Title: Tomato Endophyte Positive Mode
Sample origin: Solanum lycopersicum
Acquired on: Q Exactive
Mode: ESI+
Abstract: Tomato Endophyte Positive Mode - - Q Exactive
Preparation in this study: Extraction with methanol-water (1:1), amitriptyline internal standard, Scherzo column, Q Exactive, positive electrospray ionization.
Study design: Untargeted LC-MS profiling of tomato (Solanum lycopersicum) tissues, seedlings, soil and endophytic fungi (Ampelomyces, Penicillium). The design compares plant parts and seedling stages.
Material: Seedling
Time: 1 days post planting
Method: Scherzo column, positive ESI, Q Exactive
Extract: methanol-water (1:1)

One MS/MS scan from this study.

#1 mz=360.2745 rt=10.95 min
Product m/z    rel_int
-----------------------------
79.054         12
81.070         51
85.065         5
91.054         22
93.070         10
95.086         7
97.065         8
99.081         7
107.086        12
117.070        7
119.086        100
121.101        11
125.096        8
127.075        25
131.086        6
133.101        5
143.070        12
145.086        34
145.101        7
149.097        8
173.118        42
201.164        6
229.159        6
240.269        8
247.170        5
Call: Ion formula probably C19H38NO5+.
Annotated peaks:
  247.170 = C16H23O2+
  240.269 = C16H34N+
  229.159 = C16H21O+
  173.118 = C9H17O3+
  149.097 = C10H13O+
  145.101 = C11H13+
  145.086 = C7H13O3+
  143.070 = C7H11O3+
  133.101 = C10H13+
  131.086 = C10H11+
  127.075 = C7H11O2+
  125.096 = C8H13O+
  121.101 = C9H13+
  119.086 = C9H11+
  117.070 = C9H9+
  107.086 = C8H11+
  99.081 = C6H11O+
  97.065 = C6H9O+
  95.086 = C7H11+
  93.070 = C7H9+
  91.054 = C7H7+
  85.065 = C5H9O+
  81.070 = C6H9+
  79.054 = C6H7+
